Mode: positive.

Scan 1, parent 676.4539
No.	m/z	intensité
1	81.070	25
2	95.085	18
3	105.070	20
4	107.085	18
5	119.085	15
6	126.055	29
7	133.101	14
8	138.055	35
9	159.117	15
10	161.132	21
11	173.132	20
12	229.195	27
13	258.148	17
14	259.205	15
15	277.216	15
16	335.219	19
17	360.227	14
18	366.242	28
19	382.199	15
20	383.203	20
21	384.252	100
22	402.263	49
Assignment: Low-mass fragments fit 173.132 C13H17+, 161.132 C12H17+, 159.117 C12H15+, 138.055 C7H8NO2+, 126.055 C6H8NO2+, 119.085 C9H11+, 107.085 C8H11+, 105.070 C8H9+, 95.085 C7H11+, 81.070 C6H9+. RT 480 s.

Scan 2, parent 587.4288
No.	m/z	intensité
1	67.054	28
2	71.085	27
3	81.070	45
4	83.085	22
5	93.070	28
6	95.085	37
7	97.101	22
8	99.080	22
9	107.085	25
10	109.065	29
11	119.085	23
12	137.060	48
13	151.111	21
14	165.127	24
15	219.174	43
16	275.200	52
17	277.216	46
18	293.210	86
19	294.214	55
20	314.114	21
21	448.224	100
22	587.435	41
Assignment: Best ion formula, uncertain: C36H59O6+. (p = 0.81). RT 450 s.
Fragment ions: 67.054 = C5H7+ | 71.085 = C5H11+ | 81.070 = C6H9+ | 83.085 = C6H11+ | 93.070 = C7H9+ | 95.085 = C7H11+ | 97.101 = C7H13+ | 99.080 = C6H11O+ | 107.085 = C8H11+ | 109.065 = C7H9O+ | 119.085 = C9H11+ | 137.060 = C8H9O2+ | 151.111 = C10H15O+ | 165.127 = C11H17O+ | 219.174 = C15H23O+ | 275.200 = C18H27O2+ | 277.216 = C18H29O2+ | 293.210 = C18H29O3+ | 587.435 = C36H59O6+ (precursor)

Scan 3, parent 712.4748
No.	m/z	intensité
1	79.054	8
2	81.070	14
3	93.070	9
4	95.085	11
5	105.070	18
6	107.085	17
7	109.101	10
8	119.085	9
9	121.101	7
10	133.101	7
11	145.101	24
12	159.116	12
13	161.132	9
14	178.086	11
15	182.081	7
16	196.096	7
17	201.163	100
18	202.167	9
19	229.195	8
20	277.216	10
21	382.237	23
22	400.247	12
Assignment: Low-mass fragments fit 161.132 C12H17+, 159.116 C12H15+, 145.101 C11H13+, 119.085 C9H11+, 109.101 C8H13+, 107.085 C8H11+, 105.070 C8H9+, 95.085 C7H11+, 93.070 C7H9+, 81.070 C6H9+, 79.054 C6H7+. Tentative formulas, best first: C37H66N3O10+, score 0.39; C42H66NO8+, score 0.30; C40H67NNaO8+, score 0.10. RT 498 s.

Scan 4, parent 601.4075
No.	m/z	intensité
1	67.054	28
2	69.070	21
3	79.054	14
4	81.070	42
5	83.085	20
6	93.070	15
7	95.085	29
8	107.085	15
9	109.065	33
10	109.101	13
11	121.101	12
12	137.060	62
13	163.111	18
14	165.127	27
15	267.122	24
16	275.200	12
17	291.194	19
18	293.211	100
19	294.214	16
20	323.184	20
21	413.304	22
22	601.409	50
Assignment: Best ion formula, uncertain: C36H57O7+. (p = 0.56). RT 487 s.
Fragment ions: 67.054 = C5H7+ | 69.070 = C5H9+ | 79.054 = C6H7+ | 81.070 = C6H9+ | 83.085 = C6H11+ | 93.070 = C7H9+ | 95.085 = C7H11+ | 107.085 = C8H11+ | 109.065 = C7H9O+ | 109.101 = C8H13+ | 137.060 = C8H9O2+ | 163.111 = C11H15O+ | 165.127 = C11H17O+ | 267.122 = C14H19O5+ | 275.200 = C18H27O2+ | 291.194 = C18H27O3+ | 293.211 = C18H29O3+ | 323.184 = C18H27O5+ | 413.304 = C27H41O3+ | 601.409 = C36H57O7+ (precursor)

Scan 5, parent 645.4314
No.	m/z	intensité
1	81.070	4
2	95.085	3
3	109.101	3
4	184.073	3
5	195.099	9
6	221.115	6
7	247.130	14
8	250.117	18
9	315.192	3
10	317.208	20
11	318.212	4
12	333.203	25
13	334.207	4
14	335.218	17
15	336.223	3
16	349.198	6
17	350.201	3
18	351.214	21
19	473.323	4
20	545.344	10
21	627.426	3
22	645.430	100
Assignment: C36H62NaO8+; most likely C36H62O8 as [M+Na]+. No structure assigned. (p = 0.90). RT 483 s.
Candidates for C36H62O8 [M+Na]+, with the chance of each: CCCCCC1OC1CC1OC1CCCCCCCC(=O)OOC(=O)CCCCCCCC1OC1CC1OC1CCCCC (in silico) 7% | CCCCCC(=CCC=CCCCCCCCC(=O)OC(CCCCCCC=CCC=C(CCCCC)OO)C(=O)O)OO 5% | CCCCCC(C=CC=CCCCCCCCC(=O)OOC(=O)CCCCCCCC=CC=CC(CCCCC)OO)OO (in silico) 3% | none of these 85%
Fragment ions: 81.070 = C6H9+ | 95.085 = C7H11+ | 109.101 = C8H13+ | 184.073 = C9H12O4+• | 195.099 = C9H16NaO3+ | 221.115 = C11H18NaO3+ | 247.130 = C13H20NaO3+ | 315.192 = C18H28NaO3+ | 317.208 = C18H30NaO3+ | 333.203 = C18H30NaO4+ | 335.218 = C18H32NaO4+ | 349.198 = C18H30NaO5+ | 351.214 = C18H32NaO5+ | 473.323 = C27H46NaO5+ | 545.344 = C30H50NaO7+ | 645.430 = C36H62NaO8+ (precursor)

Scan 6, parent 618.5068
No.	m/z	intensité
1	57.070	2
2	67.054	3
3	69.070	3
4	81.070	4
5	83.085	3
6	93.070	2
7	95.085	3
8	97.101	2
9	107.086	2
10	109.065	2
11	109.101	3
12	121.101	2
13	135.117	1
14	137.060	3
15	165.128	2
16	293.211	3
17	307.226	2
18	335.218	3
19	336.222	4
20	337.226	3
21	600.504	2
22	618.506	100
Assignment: Low-mass fragments fit 165.128 C11H17O+, 137.060 C8H9O2+, 135.117 C10H15+, 109.101 C8H13+, 109.065 C7H9O+, 107.086 C8H11+, 97.101 C7H13+, 95.085 C7H11+, 93.070 C7H9+, 83.085 C6H11+, 81.070 C6H9+, 69.070 C5H9+, 67.054 C5H7+, 57.070 C4H9+. RT 535 s.

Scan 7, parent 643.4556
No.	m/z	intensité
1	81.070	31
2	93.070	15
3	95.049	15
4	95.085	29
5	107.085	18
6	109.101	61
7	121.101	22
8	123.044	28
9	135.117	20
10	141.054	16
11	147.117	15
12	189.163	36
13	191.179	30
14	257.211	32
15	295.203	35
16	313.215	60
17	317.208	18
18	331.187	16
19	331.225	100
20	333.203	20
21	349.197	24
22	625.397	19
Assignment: The ion is C39H63O7+. A better scan would help confirm this. (p = 0.96). RT 491 s.
Fragment ions: 81.070 = C6H9+ | 93.070 = C7H9+ | 95.049 = C6H7O+ | 95.085 = C7H11+ | 107.085 = C8H11+ | 109.101 = C8H13+ | 123.044 = C7H7O2+ | 135.117 = C10H15+ | 141.054 = C7H9O3+ | 147.117 = C11H15+ | 189.163 = C14H21+ | 191.179 = C14H23+ | 257.211 = C15H29O3+ | 313.215 = C21H29O2+ | 331.225 = C21H31O3+

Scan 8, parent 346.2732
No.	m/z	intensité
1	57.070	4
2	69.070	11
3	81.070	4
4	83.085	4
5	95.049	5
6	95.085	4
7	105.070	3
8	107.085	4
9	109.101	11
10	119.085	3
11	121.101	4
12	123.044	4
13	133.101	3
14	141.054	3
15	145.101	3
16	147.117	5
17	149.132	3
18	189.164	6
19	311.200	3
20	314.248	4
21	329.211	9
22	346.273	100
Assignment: C22H36NO2+; most likely C22H35NO2 as [M+H]+. No structure assigned. (p = 0.82). RT 470 s.
Fragment ions: 57.070 = C4H9+ | 69.070 = C5H9+ | 81.070 = C6H9+ | 83.085 = C6H11+ | 95.049 = C6H7O+ | 95.085 = C7H11+ | 105.070 = C8H9+ | 107.085 = C8H11+ | 109.101 = C8H13+ | 119.085 = C9H11+ | 123.044 = C7H7O2+ | 145.101 = C11H13+ | 147.117 = C11H15+ | 149.132 = C11H17+ | 189.164 = C14H21+ | 314.248 = C21H32NO+ loss of CH4O | 346.273 = C22H36NO2+ (precursor)

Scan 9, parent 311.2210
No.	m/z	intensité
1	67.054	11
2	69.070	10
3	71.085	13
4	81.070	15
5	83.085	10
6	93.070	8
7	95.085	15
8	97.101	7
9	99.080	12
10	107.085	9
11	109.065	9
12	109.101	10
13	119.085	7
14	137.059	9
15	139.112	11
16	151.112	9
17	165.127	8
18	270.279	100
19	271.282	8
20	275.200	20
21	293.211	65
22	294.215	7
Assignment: The ion is C18H31O4+. (p = 1.00). RT 495 s.
Fragment ions: 67.054 = C5H7+ | 69.070 = C5H9+ | 71.085 = C5H11+ | 81.070 = C6H9+ | 83.085 = C6H11+ | 93.070 = C7H9+ | 95.085 = C7H11+ | 97.101 = C7H13+ | 99.080 = C6H11O+ | 107.085 = C8H11+ | 109.065 = C7H9O+ | 109.101 = C8H13+ | 119.085 = C9H11+ | 137.059 = C8H9O2+ | 139.112 = C9H15O+ | 151.112 = C10H15O+ | 165.127 = C11H17O+ | 275.200 = C18H27O2+ loss of 2 H2O | 293.211 = C18H29O3+ loss of H2O

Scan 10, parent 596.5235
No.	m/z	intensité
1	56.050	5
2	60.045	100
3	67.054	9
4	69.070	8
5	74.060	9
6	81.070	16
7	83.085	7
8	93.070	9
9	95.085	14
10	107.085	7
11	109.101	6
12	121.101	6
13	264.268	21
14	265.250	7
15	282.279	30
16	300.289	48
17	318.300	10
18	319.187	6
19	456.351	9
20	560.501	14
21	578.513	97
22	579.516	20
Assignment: C36H70NO5+; most likely C36H69NO5 as [M+H]+. No structure assigned. (p = 0.98). RT 516 s.
Fragment ions: 56.050 = C3H6N+ | 60.045 = C2H6NO+ | 67.054 = C5H7+ | 69.070 = C5H9+ | 74.060 = C3H8NO+ | 81.070 = C6H9+ | 83.085 = C6H11+ | 93.070 = C7H9+ | 95.085 = C7H11+ | 107.085 = C8H11+ | 109.101 = C8H13+ | 264.268 = C18H34N+ | 282.279 = C18H36NO+ | 300.289 = C18H38NO2+ | 318.300 = C18H40NO3+ | 560.501 = C36H66NO3+ loss of 2 H2O | 578.513 = C36H68NO4+ loss of H2O

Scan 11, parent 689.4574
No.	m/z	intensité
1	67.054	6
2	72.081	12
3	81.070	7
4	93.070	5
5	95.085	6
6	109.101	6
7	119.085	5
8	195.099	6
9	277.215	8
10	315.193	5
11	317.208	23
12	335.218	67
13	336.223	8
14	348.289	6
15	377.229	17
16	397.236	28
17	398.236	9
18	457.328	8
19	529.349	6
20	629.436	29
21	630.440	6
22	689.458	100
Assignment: Mass differences fit C2H4O2 to 629.436. Low-mass fragments fit 119.085 C9H11+, 109.101 C8H13+, 95.085 C7H11+, 93.070 C7H9+, 81.070 C6H9+, 72.081 C4H10N+, 67.054 C5H7+. RT 469 s.

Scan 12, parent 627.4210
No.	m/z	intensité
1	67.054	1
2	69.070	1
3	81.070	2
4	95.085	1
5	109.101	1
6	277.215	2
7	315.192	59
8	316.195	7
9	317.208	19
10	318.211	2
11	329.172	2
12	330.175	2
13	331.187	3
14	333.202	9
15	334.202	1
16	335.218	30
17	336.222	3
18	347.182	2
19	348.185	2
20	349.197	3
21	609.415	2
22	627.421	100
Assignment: Best ion formula, uncertain: C36H60NaO7+. (p = 0.59). RT 456 s.
Fragment ions: 315.192 = C18H28NaO3+ | 317.208 = C18H30NaO3+ | 331.187 = C18H28NaO4+ | 333.202 = C18H30NaO4+ | 335.218 = C18H32NaO4+ | 349.197 = C18H30NaO5+ | 627.421 = C36H60NaO7+ (precursor)

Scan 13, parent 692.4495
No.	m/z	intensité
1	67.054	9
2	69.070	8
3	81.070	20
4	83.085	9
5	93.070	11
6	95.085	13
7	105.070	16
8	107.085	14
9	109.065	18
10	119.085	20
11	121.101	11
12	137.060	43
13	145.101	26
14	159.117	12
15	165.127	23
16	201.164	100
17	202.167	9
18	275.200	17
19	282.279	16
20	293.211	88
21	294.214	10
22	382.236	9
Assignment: Low-mass fragments fit 165.127 C11H17O+, 159.117 C12H15+, 145.101 C11H13+, 137.060 C8H9O2+, 119.085 C9H11+, 109.065 C7H9O+, 107.085 C8H11+, 105.070 C8H9+, 95.085 C7H11+, 93.070 C7H9+, 83.085 C6H11+, 81.070 C6H9+, 69.070 C5H9+, 67.054 C5H7+. Tentative formulas, best first: C42H62NO7+, score 0.19. RT 534 s.

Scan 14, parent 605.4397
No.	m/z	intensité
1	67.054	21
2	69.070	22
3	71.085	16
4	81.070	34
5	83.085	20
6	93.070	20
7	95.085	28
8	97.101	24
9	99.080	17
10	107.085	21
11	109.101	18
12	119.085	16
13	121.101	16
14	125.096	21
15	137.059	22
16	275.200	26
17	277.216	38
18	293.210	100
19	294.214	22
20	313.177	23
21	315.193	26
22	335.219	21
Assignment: Best ion formula, uncertain: C36H61O7+. (p = 0.79). RT 468 s.
Fragment ions: 67.054 = C5H7+ | 69.070 = C5H9+ | 71.085 = C5H11+ | 81.070 = C6H9+ | 83.085 = C6H11+ | 93.070 = C7H9+ | 95.085 = C7H11+ | 97.101 = C7H13+ | 99.080 = C6H11O+ | 107.085 = C8H11+ | 109.101 = C8H13+ | 119.085 = C9H11+ | 125.096 = C8H13O+ | 137.059 = C8H9O2+ | 275.200 = C18H27O2+ | 277.216 = C18H29O2+ | 293.210 = C18H29O3+

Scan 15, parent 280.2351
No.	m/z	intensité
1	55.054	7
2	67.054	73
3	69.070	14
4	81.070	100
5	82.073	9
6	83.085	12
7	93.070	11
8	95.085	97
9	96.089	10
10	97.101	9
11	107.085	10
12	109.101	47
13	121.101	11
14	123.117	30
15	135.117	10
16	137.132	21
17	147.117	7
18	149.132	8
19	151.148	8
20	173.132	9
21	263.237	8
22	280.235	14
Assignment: Best ion formula, uncertain: C18H31O2+. The selected precursor is its M+1 isotope peak. (p = 0.73). RT 467 s.

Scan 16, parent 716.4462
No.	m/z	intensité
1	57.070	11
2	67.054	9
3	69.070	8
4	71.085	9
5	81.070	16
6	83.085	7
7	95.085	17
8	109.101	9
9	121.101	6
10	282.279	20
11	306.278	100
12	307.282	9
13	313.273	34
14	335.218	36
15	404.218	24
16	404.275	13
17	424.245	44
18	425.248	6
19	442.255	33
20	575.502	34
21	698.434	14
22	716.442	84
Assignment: Low-mass fragments fit 109.101 C8H13+, 95.085 C7H11+, 83.085 C6H11+, 81.070 C6H9+, 71.085 C5H11+, 69.070 C5H9+, 67.054 C5H7+, 57.070 C4H9+. RT 486 s.

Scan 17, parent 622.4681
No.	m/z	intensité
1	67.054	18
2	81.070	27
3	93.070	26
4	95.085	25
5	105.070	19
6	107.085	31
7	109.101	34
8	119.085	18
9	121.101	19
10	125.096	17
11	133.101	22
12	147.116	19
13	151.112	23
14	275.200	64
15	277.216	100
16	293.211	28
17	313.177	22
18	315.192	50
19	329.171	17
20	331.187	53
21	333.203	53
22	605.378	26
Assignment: Low-mass fragments fit 151.112 C10H15O+, 147.116 C11H15+, 125.096 C8H13O+, 119.085 C9H11+, 109.101 C8H13+, 107.085 C8H11+, 105.070 C8H9+, 95.085 C7H11+, 93.070 C7H9+, 81.070 C6H9+, 67.054 C5H7+. RT 464 s.

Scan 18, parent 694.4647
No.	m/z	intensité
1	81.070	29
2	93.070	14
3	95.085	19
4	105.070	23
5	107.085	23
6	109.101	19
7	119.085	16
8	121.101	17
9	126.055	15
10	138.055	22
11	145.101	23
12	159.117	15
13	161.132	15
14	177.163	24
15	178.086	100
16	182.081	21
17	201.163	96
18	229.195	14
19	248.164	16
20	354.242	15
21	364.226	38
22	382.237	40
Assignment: Low-mass fragments fit 161.132 C12H17+, 159.117 C12H15+, 145.101 C11H13+, 138.055 C7H8NO2+, 126.055 C6H8NO2+, 119.085 C9H11+, 109.101 C8H13+, 107.085 C8H11+, 105.070 C8H9+, 95.085 C7H11+, 93.070 C7H9+, 81.070 C6H9+. Tentative formulas, best first: C42H64NO7+, score 0.09. RT 488 s.

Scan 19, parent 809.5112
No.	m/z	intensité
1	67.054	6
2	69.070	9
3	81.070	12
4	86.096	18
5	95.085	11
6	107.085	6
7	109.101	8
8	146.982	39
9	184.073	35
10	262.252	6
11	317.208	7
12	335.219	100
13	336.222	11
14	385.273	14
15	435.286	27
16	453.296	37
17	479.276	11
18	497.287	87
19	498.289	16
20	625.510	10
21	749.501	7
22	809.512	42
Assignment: Low-mass fragments fit 109.101 C8H13+, 107.085 C8H11+, 95.085 C7H11+, 86.096 C5H12N+, 81.070 C6H9+, 69.070 C5H9+, 67.054 C5H7+. RT 535 s.

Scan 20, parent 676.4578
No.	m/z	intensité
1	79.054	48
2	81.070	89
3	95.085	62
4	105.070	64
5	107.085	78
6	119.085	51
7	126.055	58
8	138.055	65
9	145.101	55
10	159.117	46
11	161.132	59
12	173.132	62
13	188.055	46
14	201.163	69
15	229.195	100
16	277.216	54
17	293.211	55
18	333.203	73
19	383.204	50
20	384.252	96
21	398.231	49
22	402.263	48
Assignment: Low-mass fragments fit 173.132 C13H17+, 161.132 C12H17+, 159.117 C12H15+, 145.101 C11H13+, 138.055 C7H8NO2+, 126.055 C6H8NO2+, 119.085 C9H11+, 107.085 C8H11+, 105.070 C8H9+, 95.085 C7H11+, 81.070 C6H9+, 79.054 C6H7+. RT 506 s.

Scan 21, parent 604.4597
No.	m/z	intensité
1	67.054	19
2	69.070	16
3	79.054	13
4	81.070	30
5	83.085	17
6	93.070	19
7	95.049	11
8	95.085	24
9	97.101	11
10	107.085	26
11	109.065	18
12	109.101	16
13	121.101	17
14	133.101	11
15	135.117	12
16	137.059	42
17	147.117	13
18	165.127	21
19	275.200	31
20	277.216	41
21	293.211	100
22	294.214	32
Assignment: Low-mass fragments fit 165.127 C11H17O+, 147.117 C11H15+, 137.059 C8H9O2+, 135.117 C10H15+, 109.101 C8H13+, 109.065 C7H9O+, 107.085 C8H11+, 97.101 C7H13+, 95.085 C7H11+, 95.049 C6H7O+, 93.070 C7H9+, 83.085 C6H11+, 81.070 C6H9+, 79.054 C6H7+, 69.070 C5H9+, 67.054 C5H7+. Tentative formulas, best first: C33H66NO6S+, score 0.14. RT 533 s.

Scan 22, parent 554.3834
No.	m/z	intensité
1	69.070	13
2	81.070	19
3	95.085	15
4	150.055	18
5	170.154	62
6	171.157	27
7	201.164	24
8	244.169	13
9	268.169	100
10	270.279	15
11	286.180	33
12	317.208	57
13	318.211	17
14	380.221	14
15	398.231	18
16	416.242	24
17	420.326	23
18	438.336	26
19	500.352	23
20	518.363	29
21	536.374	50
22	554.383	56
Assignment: Best ion formula, uncertain: C34H52NO5+. (p = 0.61). RT 542 s.
Fragment ions: 69.070 = C5H9+ | 81.070 = C6H9+ | 95.085 = C7H11+ | 150.055 = C8H8NO2+ | 170.154 = C10H20NO+ | 201.164 = C15H21+ | 244.169 = C16H22NO+ | 268.169 = C18H22NO+ | 270.279 = C17H36NO+ | 286.180 = C18H24NO2+ | 380.221 = C24H30NO3+ | 398.231 = C24H32NO4+ | 416.242 = C24H34NO5+ | 420.326 = C29H42NO+ | 438.336 = C29H44NO2+ | 500.352 = C34H46NO2+ loss of 3 H2O | 518.363 = C34H48NO3+ loss of 2 H2O | 536.374 = C34H50NO4+ loss of H2O | 554.383 = C34H52NO5+ (precursor)

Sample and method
Organism or sample type: Alternaria
MS platform: Q Exactive
Preparation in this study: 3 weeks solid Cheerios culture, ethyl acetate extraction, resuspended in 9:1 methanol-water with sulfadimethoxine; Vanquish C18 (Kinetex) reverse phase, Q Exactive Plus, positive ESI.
Sample: material: fungal culture extract; extract: ethyl acetate; method: C18 reverse phase, positive ESI, Q Exactive; time: 3 weeks
Study: Chemical and Genetic Fungal Diversity
Keywords: LCMS, ALTERNARIA
